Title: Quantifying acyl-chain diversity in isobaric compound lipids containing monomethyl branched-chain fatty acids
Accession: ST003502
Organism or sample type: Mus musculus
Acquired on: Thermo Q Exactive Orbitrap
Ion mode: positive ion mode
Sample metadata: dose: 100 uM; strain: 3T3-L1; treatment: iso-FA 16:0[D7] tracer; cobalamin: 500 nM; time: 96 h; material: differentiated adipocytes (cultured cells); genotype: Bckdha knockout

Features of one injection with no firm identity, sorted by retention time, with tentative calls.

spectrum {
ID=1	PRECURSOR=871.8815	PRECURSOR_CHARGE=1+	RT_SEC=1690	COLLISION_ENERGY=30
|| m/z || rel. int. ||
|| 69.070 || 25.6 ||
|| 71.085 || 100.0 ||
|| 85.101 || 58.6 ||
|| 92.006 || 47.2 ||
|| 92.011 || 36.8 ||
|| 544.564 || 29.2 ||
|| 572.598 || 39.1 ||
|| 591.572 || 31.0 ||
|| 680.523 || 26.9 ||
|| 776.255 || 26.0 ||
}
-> Fragments with one fitting formula: 85.101 C6H13+, 71.085 C5H11+, 69.070 C5H9+.

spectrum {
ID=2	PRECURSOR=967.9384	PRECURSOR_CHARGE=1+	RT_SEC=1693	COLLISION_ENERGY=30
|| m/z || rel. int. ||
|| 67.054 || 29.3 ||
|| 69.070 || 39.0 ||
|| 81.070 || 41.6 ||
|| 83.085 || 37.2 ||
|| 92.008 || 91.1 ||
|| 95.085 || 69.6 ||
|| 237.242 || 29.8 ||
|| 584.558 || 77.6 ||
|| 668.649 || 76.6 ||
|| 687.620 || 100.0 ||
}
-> Fragments with one fitting formula: 95.085 C7H11+, 83.085 C6H11+, 81.070 C6H9+, 69.070 C5H9+, 67.054 C5H7+.

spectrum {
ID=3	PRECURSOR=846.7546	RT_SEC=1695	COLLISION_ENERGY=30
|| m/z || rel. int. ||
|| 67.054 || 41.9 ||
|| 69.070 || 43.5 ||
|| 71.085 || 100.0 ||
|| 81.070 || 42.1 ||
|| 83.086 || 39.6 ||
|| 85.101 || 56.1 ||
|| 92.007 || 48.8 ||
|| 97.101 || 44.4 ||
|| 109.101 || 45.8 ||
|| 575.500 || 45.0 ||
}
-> Ion formula probably C53H100NO6+.
Annotated peaks: 67.054: C5H7+; 69.070: C5H9+; 71.085: C5H11+; 81.070: C6H9+; 83.086: C6H11+; 85.101: C6H13+; 97.101: C7H13+; 109.101: C8H13+; 575.500: C37H67O4+

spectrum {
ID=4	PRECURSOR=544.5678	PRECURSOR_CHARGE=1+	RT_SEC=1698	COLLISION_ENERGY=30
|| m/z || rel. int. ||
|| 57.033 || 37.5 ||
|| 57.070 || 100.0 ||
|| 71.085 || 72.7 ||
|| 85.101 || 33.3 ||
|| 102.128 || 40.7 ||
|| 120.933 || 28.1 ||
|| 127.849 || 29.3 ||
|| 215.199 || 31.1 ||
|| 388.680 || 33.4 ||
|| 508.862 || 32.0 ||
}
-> Fragments with one fitting formula: 102.128 C6H16N+, 85.101 C6H13+, 71.085 C5H11+, 57.070 C4H9+, 57.033 C3H5O+.

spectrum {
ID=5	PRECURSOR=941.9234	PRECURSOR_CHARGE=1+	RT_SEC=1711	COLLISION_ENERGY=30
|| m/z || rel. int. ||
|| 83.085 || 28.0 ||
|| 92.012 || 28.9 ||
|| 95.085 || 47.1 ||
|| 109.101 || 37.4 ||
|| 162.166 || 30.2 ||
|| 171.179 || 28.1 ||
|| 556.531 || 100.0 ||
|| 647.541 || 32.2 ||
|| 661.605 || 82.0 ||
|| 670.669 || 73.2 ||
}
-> Fragments with one fitting formula: 109.101 C8H13+, 95.085 C7H11+, 83.085 C6H11+.

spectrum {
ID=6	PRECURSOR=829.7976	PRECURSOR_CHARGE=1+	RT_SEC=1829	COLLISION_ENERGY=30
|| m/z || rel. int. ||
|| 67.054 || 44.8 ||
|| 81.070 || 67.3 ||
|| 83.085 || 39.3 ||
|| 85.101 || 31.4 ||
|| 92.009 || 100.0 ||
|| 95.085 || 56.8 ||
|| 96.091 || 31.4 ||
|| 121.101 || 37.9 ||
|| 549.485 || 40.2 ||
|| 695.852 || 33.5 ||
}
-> Fragments with one fitting formula: 121.101 C9H13+, 95.085 C7H11+, 85.101 C6H13+, 83.085 C6H11+, 81.070 C6H9+, 67.054 C5H7+.

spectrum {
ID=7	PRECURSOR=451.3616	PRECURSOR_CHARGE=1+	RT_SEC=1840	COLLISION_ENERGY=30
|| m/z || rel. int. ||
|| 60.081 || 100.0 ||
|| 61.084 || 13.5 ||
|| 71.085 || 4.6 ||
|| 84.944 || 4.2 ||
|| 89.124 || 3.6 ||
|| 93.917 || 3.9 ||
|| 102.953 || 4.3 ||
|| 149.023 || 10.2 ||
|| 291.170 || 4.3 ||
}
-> Composition C27H48NO4+; not identified further. The selected precursor is its M+1 isotope peak.

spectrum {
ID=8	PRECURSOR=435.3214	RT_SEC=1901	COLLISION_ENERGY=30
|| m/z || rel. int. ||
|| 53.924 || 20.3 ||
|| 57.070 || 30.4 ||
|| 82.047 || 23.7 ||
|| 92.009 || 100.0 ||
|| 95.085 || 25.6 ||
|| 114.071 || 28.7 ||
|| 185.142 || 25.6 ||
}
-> Fragments with one fitting formula: 95.085 C7H11+, 57.070 C4H9+.
